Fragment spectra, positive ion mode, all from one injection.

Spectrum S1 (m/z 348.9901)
57.071  9.5 = C4H9+
69.070  11.3 = C5H9+
71.086  6.1 = C5H11+
81.070  4.4 = C6H9+
83.086  5.2 = C6H11+
90.977  3.4
95.086  10.8 = C7H11+
97.102  10.5 = C7H13+
109.101  4.0 = C8H13+
135.117  4.9
139.015  47.9
175.148  3.3
196.975  21.1
210.874  9.8
212.871  9.9
214.871  3.6
215.024  11.2
237.006  3.8
272.874  13.7
272.982  100.0
276.871  10.1
294.863  3.1
315.131  3.5
334.837  3.1
340.799  9.8
345.159  5.3
347.162  4.4
348.990  69.6 = C9H18Cl3NaO4P+ precursor
Annotation: Likely Tris(1-chloro-2-propyl)phosphate, CC(CCl)OP(=O)(OC(C)CCl)OC(C)CCl or a close isomer (C9H18Cl3O4P, [M+Na]+). Likely class: Organic phosphoric acids and derivatives. tR 47.9 min.
Ranked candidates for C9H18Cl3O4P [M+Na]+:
  Tris(1-chloro-2-propyl)phosphate, CC(CCl)OP(=O)(OC(C)CCl)OC(C)CCl (0.29)
  Tris(3-chloropropyl) phosphate, O=P(OCCCCl)(OCCCCl)OCCCCl (0.05)
  bis(1-chloropropan-2-yl) 2-chloropropyl phosphate, CC(Cl)COP(=O)(OC(C)CCl)OC(C)CCl (0.04)
  Tris(2-chloropropyl) phosphate, CC(Cl)COP(=O)(OCC(C)Cl)OCC(C)Cl (0.03)
  not listed (0.59)

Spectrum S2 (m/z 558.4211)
57.034  4.7 = C3H5O+
59.050  100.0 = C3H7O+
71.086  2.7
81.070  3.6
89.060  3.6
90.977  2.5
115.076  3.7
117.091  35.3 = C6H13O2+
175.133  3.6
232.147  2.6
251.963  3.0
362.784  10.0
364.782  3.1
368.776  3.5
405.029  3.6
445.040  2.5
495.198  2.7
Annotation: Tentatively PPG (9), CC(O)COC(C)COC(C)COC(C)COC(C)COC(C)COC(C)COC(C)COC(C)CO (C27H56O10, [M+NH4]+). tR 48.0 min.
Ranked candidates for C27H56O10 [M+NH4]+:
  PPG (9), CC(O)COC(C)COC(C)COC(C)COC(C)COC(C)COC(C)COC(C)COC(C)CO (0.57)
  not listed (0.43)

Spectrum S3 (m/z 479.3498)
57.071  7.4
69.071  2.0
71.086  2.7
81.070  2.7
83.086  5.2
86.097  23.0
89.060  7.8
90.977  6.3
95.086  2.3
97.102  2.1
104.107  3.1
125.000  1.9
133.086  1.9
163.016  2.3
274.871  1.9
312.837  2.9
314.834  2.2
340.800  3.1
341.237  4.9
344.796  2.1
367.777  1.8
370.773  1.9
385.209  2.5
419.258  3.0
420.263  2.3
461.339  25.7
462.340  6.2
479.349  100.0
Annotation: Small ions: 133.086 C6H13O3+, 104.107 C5H14NO+, 97.102 C7H13+, 95.086 C7H11+, 89.060 C4H9O2+, 86.097 C5H12N+, 83.086 C6H11+, 81.070 C6H9+, 71.086 C5H11+, 69.071 C5H9+, 57.071 C4H9+. tR 48.0 min.

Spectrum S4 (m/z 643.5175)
57.071  1.8
59.050  7.6 = C3H7O+
67.055  5.5 = C5H7+
69.071  4.2 = C5H9+
79.055  1.7
81.071  7.8 = C6H9+
83.086  4.5 = C6H11+
89.060  1.6
90.977  2.0
91.055  1.7
93.070  3.1
95.086  9.1 = C7H11+
97.102  2.0
101.060  3.8
109.102  5.4 = C8H13+
123.117  1.9
126.031  2.7
133.101  1.6
147.116  3.3
256.265  4.2 = C16H34NO+
262.253  55.3 = C18H32N+
262.281  1.8
263.257  4.0
280.263  16.9 = C18H34NO+
500.483  100.0 = C34H62NO+
501.487  13.4
518.494  31.8 = C34H64NO2+
519.494  4.8
Annotation: Tentatively CCCCCCCCCC=CCCC=CC(O)C(COP(=O)(O)CCN)NC(=O)CCCCCCCCCCCCCCC or a related isomer (C36H71N2O5P, [M+H]+). Likely class: Sphingolipids. tR 48.0 min.
Ranked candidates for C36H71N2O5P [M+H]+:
  CCCCCCCCCC=CCCC=CC(O)C(COP(=O)(O)CCN)NC(=O)CCCCCCCCCCCCCCC (0.38)
  not listed (0.62)

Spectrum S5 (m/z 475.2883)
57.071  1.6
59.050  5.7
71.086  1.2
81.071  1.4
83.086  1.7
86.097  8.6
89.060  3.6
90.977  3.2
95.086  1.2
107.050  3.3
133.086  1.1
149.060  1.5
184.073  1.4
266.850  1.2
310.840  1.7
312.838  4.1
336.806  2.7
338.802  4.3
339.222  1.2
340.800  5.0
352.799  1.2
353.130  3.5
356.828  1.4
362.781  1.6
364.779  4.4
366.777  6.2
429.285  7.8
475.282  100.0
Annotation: Neutral losses: CH2O2 to 429.285. Small ions: 133.086 C6H13O3+, 107.050 C7H7O+, 95.086 C7H11+, 89.060 C4H9O2+, 86.097 C5H12N+, 83.086 C6H11+, 81.071 C6H9+, 71.086 C5H11+. tR 48.0 min.

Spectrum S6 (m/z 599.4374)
57.034  6.7 = C3H5O+
59.050  100.0 = C3H7O+
61.059  3.1
67.040  21.4
85.102  4.6 = C6H13+
89.061  6.7 = C4H9O2+
90.977  7.4
95.086  3.7
101.060  20.7 = C5H9O2+
115.076  3.8
117.091  16.5 = C6H13O2+
139.015  5.8
293.338  3.4
313.246  3.2
471.694  3.9
478.705  4.1
487.683  5.4
503.678  6.7
599.429  26.0
Annotation: Tentatively CC(O)COC(C)COC(C)COC(C)COC(C)COCC(C)OCC(C)OCC(C)OCC(C)OCC(C)O or a related isomer (C30H62O11, [M+H]+). tR 48.0 min.
Ranked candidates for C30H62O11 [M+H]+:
  PPG (10), CC(O)COC(C)COC(C)COC(C)COC(C)COC(C)COC(C)COC(C)COC(C)COC(C)CO (0.30)
  CC(O)COC(C)COC(C)COC(C)COC(C)COCC(C)OCC(C)OCC(C)OCC(C)OCC(C)O (0.13)
  not listed (0.57)

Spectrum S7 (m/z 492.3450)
57.071  3.9
69.071  3.4
81.071  4.7 = C6H9+
83.086  4.7 = C6H11+
86.097  3.1
89.060  4.7
90.977  4.4
95.086  4.7 = C7H11+
111.118  2.8
155.010  4.3 = C3H8O5P+
237.082  3.1
272.874  8.6
274.873  4.5
320.331  100.0 = C22H42N+
321.335  11.9
336.804  8.0
338.343  50.0 = C22H44NO+
338.802  16.2
339.347  3.9
340.799  16.9
362.784  3.9
364.780  3.6
365.780  3.3
366.777  15.8
413.231  4.5
413.324  24.8
418.309  9.4 = C22H45NO4P+ (C3H6O2 lost)
474.336  11.8 = C25H49NO5P+ (H2O lost)
Annotation: Probably LPE O-20:2, C25H50NO6P, as [M+H]+. tR 48.0 min.

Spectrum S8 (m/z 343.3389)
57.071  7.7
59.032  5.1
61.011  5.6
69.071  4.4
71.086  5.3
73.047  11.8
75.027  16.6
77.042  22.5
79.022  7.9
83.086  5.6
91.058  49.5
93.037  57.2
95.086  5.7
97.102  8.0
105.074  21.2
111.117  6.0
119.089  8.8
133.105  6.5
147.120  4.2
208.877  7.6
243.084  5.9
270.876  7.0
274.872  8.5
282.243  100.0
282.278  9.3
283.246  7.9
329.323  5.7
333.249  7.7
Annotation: Small ions: 111.117 C8H15+, 97.102 C7H13+, 95.086 C7H11+, 83.086 C6H11+, 71.086 C5H11+. tR 48.0 min.

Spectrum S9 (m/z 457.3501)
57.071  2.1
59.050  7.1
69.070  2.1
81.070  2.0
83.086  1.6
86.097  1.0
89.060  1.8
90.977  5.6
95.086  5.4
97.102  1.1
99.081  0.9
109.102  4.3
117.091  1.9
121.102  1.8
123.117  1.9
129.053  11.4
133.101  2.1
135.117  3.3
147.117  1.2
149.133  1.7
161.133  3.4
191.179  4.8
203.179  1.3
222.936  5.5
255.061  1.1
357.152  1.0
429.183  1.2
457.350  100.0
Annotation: Small ions: 161.133 C12H17+, 149.133 C11H17+, 147.117 C11H15+, 135.117 C10H15+, 133.101 C10H13+, 123.117 C9H15+, 121.102 C9H13+, 117.091 C6H13O2+, 109.102 C8H13+, 99.081 C6H11O+, 97.102 C7H13+, 95.086 C7H11+, 89.060 C4H9O2+, 86.097 C5H12N+, 83.086 C6H11+, 81.070 C6H9+, 69.070 C5H9+, 57.071 C4H9+. tR 48.0 min.

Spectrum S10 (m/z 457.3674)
55.055  7.8 = C4H7+
57.071  14.5 = C4H9+
59.050  46.4 = C3H7O+
67.055  7.5 = C5H7+
69.071  15.5 = C5H9+
71.086  7.1 = C5H11+
81.071  14.9 = C6H9+
83.086  9.5 = C6H11+
85.988  6.4
86.097  7.2
89.060  10.8
90.977  59.4
95.086  22.8 = C7H11+
97.102  6.4 = C7H13+
109.102  38.6 = C8H13+
117.091  8.3 = C6H13O2+
121.101  10.2 = C9H13+
123.117  26.5 = C9H15+
129.052  100.0
135.117  16.2 = C10H15+
147.117  7.2 = C11H15+
149.133  15.1 = C11H17+
159.118  6.7 = C12H15+
161.133  11.2 = C12H17+
191.180  38.7 = C14H23+
222.936  32.5
362.784  8.3
436.973  6.8
Annotation: Ion C30H49O3+, likely [M+H]+ of C30H48O3; structure open. Likely class: Prenol lipids. tR 48.0 min.
Ranked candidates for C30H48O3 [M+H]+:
  Oleanolic acid, CC1(C)CCC2(C(=O)O)CCC3(C)C(=CCC4C5(C)CCC(O)C(C)(C)C5CCC43C)C2C1 (0.12)
  Dulcioic acid, CC1C(C(=O)O)CCC2(C)CCC3(C)C(=CCC4C5(C)CCC(O)C(C)(C)C5CCC43C)C12 (0.06)
  Oleanolic Acid (Caryophyllin), CC1(C)CC(C(=O)O)C2CCC3(C)C(=CCC4C5(C)CCC(O)C(C)(C)C5CCC43C)C2C1 (0.06)
  Katonic acid, CC1(C(=O)O)CCC2(C)CCC3(C)C(=CCC4C5(C)CCC(O)C(C)(C)C5CCC43C)C2C1 (0.05)
  Ursolic acid (Malol), CC1CC(C(=O)O)C2CCC3(C)C(=CCC4C5(C)CCC(O)C(C)(C)C5CCC43C)C2C1C (0.05)
  not listed (0.66)

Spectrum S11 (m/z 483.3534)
57.034  7.6 = C3H5O+
57.071  3.7
59.050  100.0 = C3H7O+
60.053  2.0
69.070  1.2
71.086  1.1
81.070  3.9
83.086  1.7
85.102  1.2
86.097  1.1
87.045  1.4
89.060  7.0 = C4H9O2+
90.977  6.4
95.086  1.3
99.081  1.7
101.060  18.2 = C5H9O2+
109.102  1.1
115.076  1.8
117.091  19.4 = C6H13O2+
133.086  4.8 = C6H13O3+
135.117  1.5
175.133  1.6
220.936  1.5
311.258  12.3
312.263  1.1
334.804  3.2
340.851  1.1
360.785  3.9
Annotation: Likely PPG (8), CC(O)COC(C)COC(C)COC(C)COC(C)COC(C)COC(C)COC(C)CO or a close isomer (C24H50O9, [M+H]+). Likely class: Organooxygen compounds. tR 48.1 min.
Ranked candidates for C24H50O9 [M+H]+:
  PPG (8), CC(O)COC(C)COC(C)COC(C)COC(C)COC(C)COC(C)COC(C)CO (0.23)
  CC(O)COC(C)COC(C)COC(C)COCC(C)OCC(C)OCC(C)OCC(C)O (0.13)
  not listed (0.64)

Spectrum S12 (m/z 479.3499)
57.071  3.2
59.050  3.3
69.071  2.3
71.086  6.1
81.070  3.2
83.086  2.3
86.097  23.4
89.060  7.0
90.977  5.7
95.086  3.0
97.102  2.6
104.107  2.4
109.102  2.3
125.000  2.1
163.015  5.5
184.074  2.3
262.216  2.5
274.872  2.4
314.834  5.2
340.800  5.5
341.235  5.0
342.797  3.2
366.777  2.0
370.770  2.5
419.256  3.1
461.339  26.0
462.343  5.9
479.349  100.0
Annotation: Small ions: 109.102 C8H13+, 104.107 C5H14NO+, 97.102 C7H13+, 95.086 C7H11+, 89.060 C4H9O2+, 86.097 C5H12N+, 83.086 C6H11+, 81.070 C6H9+, 71.086 C5H11+, 69.071 C5H9+, 59.050 C3H7O+. tR 48.1 min.

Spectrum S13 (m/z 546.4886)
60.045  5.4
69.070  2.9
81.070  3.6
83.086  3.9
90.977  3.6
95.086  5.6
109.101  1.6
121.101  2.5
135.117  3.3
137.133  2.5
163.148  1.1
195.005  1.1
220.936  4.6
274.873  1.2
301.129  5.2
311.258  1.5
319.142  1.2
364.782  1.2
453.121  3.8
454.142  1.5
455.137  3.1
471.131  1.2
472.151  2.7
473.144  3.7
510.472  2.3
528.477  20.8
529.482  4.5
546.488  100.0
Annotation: Ion formula probably C35H64NO3+. tR 48.1 min.

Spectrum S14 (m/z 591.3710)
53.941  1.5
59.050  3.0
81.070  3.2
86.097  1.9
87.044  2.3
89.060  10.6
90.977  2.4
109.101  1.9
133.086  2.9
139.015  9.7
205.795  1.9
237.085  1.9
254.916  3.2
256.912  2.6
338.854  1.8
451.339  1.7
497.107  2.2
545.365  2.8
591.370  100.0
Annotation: Small ions: 109.101 C8H13+, 89.060 C4H9O2+, 87.044 C4H7O2+, 86.097 C5H12N+, 81.070 C6H9+, 59.050 C3H7O+. tR 48.1 min.

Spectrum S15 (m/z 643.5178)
57.071  1.6
59.050  7.0 = C3H7O+
67.055  5.8 = C5H7+
69.071  2.2
81.071  7.0 = C6H9+
83.086  1.8
89.060  2.3
90.977  4.3
93.070  1.3
95.086  7.7 = C7H11+
97.102  1.8
101.060  1.7
109.102  4.2 = C8H13+
119.086  1.6
123.117  2.0
126.032  2.1
133.102  2.3
147.117  2.1
256.265  1.5
262.253  48.6 = C18H32N+
263.257  4.2
280.263  19.1
364.782  1.8
366.780  1.4
500.483  100.0 = C34H62NO+
501.488  13.4
518.494  27.1 = C34H64NO2+
519.498  4.7
Annotation: Tentatively CCCCCCCCCC=CCCC=CC(O)C(COP(=O)(O)CCN)NC(=O)CCCCCCCCCCCCCCC or a related isomer (C36H71N2O5P, [M+H]+). tR 48.1 min.
Ranked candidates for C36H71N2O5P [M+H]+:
  CCCCCCCCCC=CCCC=CC(O)C(COP(=O)(O)CCN)NC(=O)CCCCCCCCCCCCCCC (0.38)
  not listed (0.62)

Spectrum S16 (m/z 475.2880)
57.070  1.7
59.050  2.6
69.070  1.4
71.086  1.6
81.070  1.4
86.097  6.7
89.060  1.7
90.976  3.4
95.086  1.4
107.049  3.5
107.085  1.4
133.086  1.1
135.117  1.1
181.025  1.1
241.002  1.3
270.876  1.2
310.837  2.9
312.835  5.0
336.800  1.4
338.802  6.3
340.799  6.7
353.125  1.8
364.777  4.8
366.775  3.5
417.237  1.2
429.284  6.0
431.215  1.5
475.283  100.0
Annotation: Neutral losses: CH2O2 to 429.284. Small ions: 135.117 C10H15+, 107.085 C8H11+, 95.086 C7H11+, 89.060 C4H9O2+, 86.097 C5H12N+, 81.070 C6H9+, 71.086 C5H11+, 69.070 C5H9+, 59.050 C3H7O+, 57.070 C4H9+. tR 48.1 min.

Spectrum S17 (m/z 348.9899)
57.071  13.5 = C4H9+
69.071  12.8 = C5H9+
71.086  5.4 = C5H11+
81.070  6.0 = C6H9+
83.086  11.4 = C6H11+
85.102  3.5
90.977  3.4
95.086  10.4 = C7H11+
97.101  11.8 = C7H13+
107.086  3.4
109.101  5.9 = C8H13+
135.117  3.4
139.016  50.4
196.974  18.5
197.961  3.6
212.873  11.7
215.023  6.0
237.006  10.1
272.874  17.4
272.982  100.0
274.872  5.1
276.871  4.0
294.864  3.5
313.014  4.1 = C9H17Cl2NaO4P+ (HCl lost)
315.128  4.4
340.797  3.6
347.172  4.2
348.990  67.7 = C9H18Cl3NaO4P+ precursor
Annotation: Likely Tris(1-chloro-2-propyl)phosphate, CC(CCl)OP(=O)(OC(C)CCl)OC(C)CCl or a close isomer (C9H18Cl3O4P, [M+Na]+). tR 48.1 min.
Ranked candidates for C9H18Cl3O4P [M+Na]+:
  Tris(1-chloro-2-propyl)phosphate, CC(CCl)OP(=O)(OC(C)CCl)OC(C)CCl (0.25)
  bis(1-chloropropan-2-yl) 2-chloropropyl phosphate, CC(Cl)COP(=O)(OC(C)CCl)OC(C)CCl (0.06)
  Tris(2-chloropropyl) phosphate, CC(Cl)COP(=O)(OCC(C)Cl)OCC(C)Cl (0.06)
  Tris(3-chloropropyl) phosphate, O=P(OCCCCl)(OCCCCl)OCCCCl (0.05)
  not listed (0.58)

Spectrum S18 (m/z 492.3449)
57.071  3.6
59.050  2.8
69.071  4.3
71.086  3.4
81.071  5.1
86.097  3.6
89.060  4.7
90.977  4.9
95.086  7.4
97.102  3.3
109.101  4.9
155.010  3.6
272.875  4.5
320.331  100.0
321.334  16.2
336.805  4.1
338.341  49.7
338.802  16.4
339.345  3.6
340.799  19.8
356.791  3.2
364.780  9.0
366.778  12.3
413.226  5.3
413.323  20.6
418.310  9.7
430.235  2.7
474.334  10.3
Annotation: Probably LPE O-20:2, C25H50NO6P, as [M+H]+. tR 48.1 min.

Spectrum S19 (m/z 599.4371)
57.034  13.2 = C3H5O+
57.071  3.4
59.050  100.0 = C3H7O+
70.915  2.4
71.086  4.0 = C5H11+
72.105  2.3
80.949  3.2
81.070  3.6
82.945  2.5
89.060  4.0 = C4H9O2+
90.977  16.3
93.069  2.7
95.086  4.3 = C7H11+
101.060  24.6 = C5H9O2+
115.076  5.6 = C6H11O2+
117.091  21.2 = C6H13O2+
139.016  2.9
203.966  2.4
262.148  2.6
408.388  2.9
493.205  3.8
520.281  3.1
Annotation: Tentatively CC(O)COC(C)COC(C)COC(C)COC(C)COCC(C)OCC(C)OCC(C)OCC(C)OCC(C)O or a related isomer (C30H62O11, [M+H]+). Likely class: Organooxygen compounds. tR 48.1 min.
Ranked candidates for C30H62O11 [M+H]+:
  PPG (10), CC(O)COC(C)COC(C)COC(C)COC(C)COC(C)COC(C)COC(C)COC(C)COC(C)CO (0.30)
  CC(O)COC(C)COC(C)COC(C)COC(C)COCC(C)OCC(C)OCC(C)OCC(C)OCC(C)O (0.13)
  not listed (0.57)

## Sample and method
Source: Bathymodiolus azoricus
Acquired on: Q Exactive
Preparation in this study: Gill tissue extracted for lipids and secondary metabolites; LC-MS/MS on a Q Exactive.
Material: gill tissue
Title: Bathymodiolus comp
